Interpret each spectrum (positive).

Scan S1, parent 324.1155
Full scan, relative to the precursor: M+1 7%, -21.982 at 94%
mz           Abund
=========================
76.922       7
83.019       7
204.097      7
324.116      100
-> Composition C12H19N3NaO6+; not identified further. Another ion of the same compound would help confirm this. tR 3.2 min. Energy setting: 35.

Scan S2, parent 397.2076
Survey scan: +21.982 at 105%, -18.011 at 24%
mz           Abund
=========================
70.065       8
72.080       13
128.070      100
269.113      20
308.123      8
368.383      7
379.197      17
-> Tentative composition C18H29N4O6+. Estimated probability 0.66. tR 3.4 min. Energy setting: 35.
Peak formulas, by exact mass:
70.065 C4H8N+
72.080 C4H10N+
128.070 C6H10NO2+
269.113 C12H17N2O5+
308.123 C14H18N3O5+
379.197 C18H27N4O5+

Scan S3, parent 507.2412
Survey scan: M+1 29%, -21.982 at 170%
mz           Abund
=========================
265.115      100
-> Tentative composition C22H36N4NaO8+. Estimated probability 0.73. tR 3.1 min. Energy setting: 35.
Peak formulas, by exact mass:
265.115 C11H18N2NaO4+

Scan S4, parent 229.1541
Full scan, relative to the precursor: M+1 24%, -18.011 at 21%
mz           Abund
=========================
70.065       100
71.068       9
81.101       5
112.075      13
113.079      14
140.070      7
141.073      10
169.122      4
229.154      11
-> Tentative composition C11H21N2O3+. Estimated probability 0.68. tR 3.3 min. Energy setting: 35.
Chance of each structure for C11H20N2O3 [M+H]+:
Pro-ile, CCC(C)C(NC(=O)C1CCCN1)C(=O)O 14%
none of these 86%
Peak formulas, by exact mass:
70.065 C4H8N+
112.075 C6H10NO+
140.070 C7H10NO2+
169.122 C10H17O2+
229.154 C11H21N2O3+ (precursor)

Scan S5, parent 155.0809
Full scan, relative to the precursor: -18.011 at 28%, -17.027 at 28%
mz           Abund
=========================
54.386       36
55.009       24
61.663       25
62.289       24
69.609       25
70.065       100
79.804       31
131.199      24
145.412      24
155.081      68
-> Composition C7H11N2O2+; not identified further. A better scan would help confirm this. Some main peaks are unassigned, so the spectrum may be mixed. tR 3.0 min. Energy setting: 35.

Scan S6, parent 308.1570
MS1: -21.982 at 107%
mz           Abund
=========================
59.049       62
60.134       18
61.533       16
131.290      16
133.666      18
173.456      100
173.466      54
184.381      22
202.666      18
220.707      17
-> Composition C13H23N3NaO4+; not identified further. Another ion of the same compound would help confirm this. Some main peaks are unassigned, so the spectrum may be mixed. tR 3.0 min. Energy setting: 35.

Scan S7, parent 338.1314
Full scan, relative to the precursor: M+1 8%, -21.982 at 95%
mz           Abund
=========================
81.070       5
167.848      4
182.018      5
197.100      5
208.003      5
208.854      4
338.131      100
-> Composition C13H21N3NaO6+; not identified further. A better scan would help confirm this. Estimated probability 0.90. tR 3.3 min. Energy setting: 35.
Chance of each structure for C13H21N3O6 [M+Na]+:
Trofinetide, CC1(C(=O)NC(CCC(=O)O)C(=O)O)CCCN1C(=O)CN 23%
none of these 77%
Peak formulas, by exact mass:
81.070 C6H9+
182.018 C6H4N3O4+
197.100 C7H17O6+
338.131 C13H21N3NaO6+ (precursor)

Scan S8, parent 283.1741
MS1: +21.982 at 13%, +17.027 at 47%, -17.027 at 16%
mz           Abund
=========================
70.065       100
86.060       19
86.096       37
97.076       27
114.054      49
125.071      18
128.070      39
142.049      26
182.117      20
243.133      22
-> No annotation. tR 3.1 min. Energy setting: 35.

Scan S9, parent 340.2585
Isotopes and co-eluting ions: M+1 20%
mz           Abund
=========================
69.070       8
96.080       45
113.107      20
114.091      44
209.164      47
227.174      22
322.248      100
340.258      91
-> [M+H]+ of C18H33N3O3, probably O=C1CCCCCNC(=O)CCCCCNC(=O)CCCCCN1. Class: Lactams. Estimated probability 0.75. tR 3.1 min. Energy setting: 35.
Chance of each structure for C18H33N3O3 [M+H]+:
O=C1CCCCCNC(=O)CCCCCNC(=O)CCCCCN1 75%
none of these 25%
Peak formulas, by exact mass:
69.070 C5H9+
96.080 C6H10N+
113.107 C6H13N2+
114.091 C6H12NO+
209.164 C12H21N2O+
227.174 C12H23N2O2+
322.248 C18H32N3O2+
340.258 C18H34N3O3+ (precursor)

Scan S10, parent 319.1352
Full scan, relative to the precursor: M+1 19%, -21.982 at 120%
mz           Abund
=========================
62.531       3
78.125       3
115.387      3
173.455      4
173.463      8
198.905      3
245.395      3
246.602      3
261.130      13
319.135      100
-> Composition C12H24NaO8+; not identified further. A better scan would help confirm this. tR 3.3 min. Energy setting: 35.

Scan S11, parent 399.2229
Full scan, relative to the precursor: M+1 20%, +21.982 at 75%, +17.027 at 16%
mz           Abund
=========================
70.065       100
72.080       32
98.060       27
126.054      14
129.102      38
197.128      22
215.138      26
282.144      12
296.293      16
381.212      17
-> Likely formula C18H30N4O6 ([M+H]+, ion C18H31N4O6+). Estimated probability 0.85. tR 3.1 min. Energy setting: 35.
Peak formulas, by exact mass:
70.065 C4H8N+
72.080 C4H10N+
98.060 C5H8NO+
126.054 C6H8NO2+
129.102 C6H13N2O+
197.128 C10H17N2O2+
215.138 C10H19N2O3+
282.144 C13H20N3O4+
381.212 C18H29N4O5+

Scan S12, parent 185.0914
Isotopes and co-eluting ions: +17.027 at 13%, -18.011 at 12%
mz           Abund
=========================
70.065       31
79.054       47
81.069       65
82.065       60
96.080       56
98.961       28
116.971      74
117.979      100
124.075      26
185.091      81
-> Composition C8H13N2O3+; not identified further. Estimated probability 0.97. tR 3.3 min. Energy setting: 35.
Peak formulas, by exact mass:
70.065 C4H8N+
79.054 C6H7+
81.069 C6H9+
82.065 C5H8N+
96.080 C6H10N+
124.075 C7H10NO+
185.091 C8H13N2O3+ (precursor)

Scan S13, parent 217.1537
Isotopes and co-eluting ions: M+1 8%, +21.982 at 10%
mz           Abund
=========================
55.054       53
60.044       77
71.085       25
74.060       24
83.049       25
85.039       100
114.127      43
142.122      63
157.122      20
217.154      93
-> Tentative composition C10H21N2O3+. Estimated probability 0.73. tR 3.1 min. Energy setting: 35.
Peak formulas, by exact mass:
55.054 C4H7+
60.044 C2H6NO+
71.085 C5H11+
74.060 C3H8NO+
83.049 C5H7O+
85.039 C3H5N2O+
114.127 C7H16N+
142.122 C8H16NO+
157.122 C9H17O2+
217.154 C10H21N2O3+ (precursor)

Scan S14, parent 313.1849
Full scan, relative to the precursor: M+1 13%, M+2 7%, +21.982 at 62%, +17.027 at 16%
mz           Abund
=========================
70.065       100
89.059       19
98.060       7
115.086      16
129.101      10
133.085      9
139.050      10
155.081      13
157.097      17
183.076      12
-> Tentative composition C14H25N4O4+. Estimated probability 0.63. tR 3.1 min. Energy setting: 35.
Peak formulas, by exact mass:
70.065 C4H8N+
98.060 C5H8NO+
115.086 C5H11N2O+
129.101 C6H13N2O+
139.050 C6H7N2O2+
155.081 C7H11N2O2+
157.097 C7H13N2O2+
183.076 C8H11N2O3+

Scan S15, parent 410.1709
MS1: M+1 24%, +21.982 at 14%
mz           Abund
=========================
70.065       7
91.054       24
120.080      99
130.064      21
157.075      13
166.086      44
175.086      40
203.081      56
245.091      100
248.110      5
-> Likely formula C22H23N3O5 ([M+H]+, ion C22H24N3O5+). Estimated probability 0.81. tR 3.2 min. Energy setting: 35.
Chance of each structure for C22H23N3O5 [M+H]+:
O=C(CC1NC(=O)C(Cc2ccccc2)NC1=O)NC(Cc1ccccc1)C(=O)O (in silico) 17%
none of these 83%
Peak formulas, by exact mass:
70.065 C4H8N+
91.054 C7H7+
120.080 C8H10N+
130.064 C9H8N+
157.075 C10H9N2+
166.086 C9H12NO2+
175.086 C10H11N2O+
203.081 C11H11N2O2+
245.091 C13H13N2O3+

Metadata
Organism or sample type: Homo sapiens
Instrument: Obitrap ID-X Tribrid
Method: HILIC, positive ESI, metabolomics
Clinical group: deceased body donor
Material: tibial bone
Decomposition stage: Fresh
Time: 2-10 days (fresh, pre-placement)
Data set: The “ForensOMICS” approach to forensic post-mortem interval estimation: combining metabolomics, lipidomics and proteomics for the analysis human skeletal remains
